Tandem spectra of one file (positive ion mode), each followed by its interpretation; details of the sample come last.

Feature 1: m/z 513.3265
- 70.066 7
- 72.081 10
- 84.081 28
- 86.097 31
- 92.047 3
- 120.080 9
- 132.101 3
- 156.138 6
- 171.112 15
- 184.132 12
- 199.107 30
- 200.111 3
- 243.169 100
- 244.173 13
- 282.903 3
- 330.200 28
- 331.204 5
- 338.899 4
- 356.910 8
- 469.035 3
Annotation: Fragments with one fitting formula: 120.080 C8H10N+, 86.097 C5H12N+, 84.081 C5H10N+, 72.081 C4H10N+, 70.066 C4H8N+. No confident formula. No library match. Eluted at 733 s.

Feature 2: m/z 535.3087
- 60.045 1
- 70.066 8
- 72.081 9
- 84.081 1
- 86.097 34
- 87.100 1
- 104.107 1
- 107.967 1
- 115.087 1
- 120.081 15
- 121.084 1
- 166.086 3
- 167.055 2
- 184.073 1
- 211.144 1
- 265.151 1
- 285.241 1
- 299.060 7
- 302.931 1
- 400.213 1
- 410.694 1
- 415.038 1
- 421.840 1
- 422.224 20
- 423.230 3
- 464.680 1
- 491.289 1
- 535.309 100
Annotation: Fragments with one fitting formula: 120.081 C8H10N+, 86.097 C5H12N+, 72.081 C4H10N+, 70.066 C4H8N+. No confident formula. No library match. Eluted at 732 s.

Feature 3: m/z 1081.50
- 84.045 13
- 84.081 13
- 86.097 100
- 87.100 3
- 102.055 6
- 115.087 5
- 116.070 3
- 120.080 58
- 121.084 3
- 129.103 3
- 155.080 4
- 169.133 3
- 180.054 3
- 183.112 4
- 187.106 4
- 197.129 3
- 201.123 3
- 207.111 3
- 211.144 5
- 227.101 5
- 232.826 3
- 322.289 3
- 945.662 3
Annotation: Fragments with one fitting formula: 120.080 C8H10N+, 102.055 C4H8NO2+, 86.097 C5H12N+, 84.081 C5H10N+, 84.045 C4H6NO+. No confident formula. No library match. Eluted at 733 s.

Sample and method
Organism: Nostoc punctiforme
Acquired on: Q Exactive
Preparation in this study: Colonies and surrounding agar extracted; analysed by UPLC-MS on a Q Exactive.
Extract: agar surrounding colonies
Strain: ATCC 29133 (PCC 73102)
Genotype: pks2 knockout
Title: Nostoc punctiforme ATCC 29133
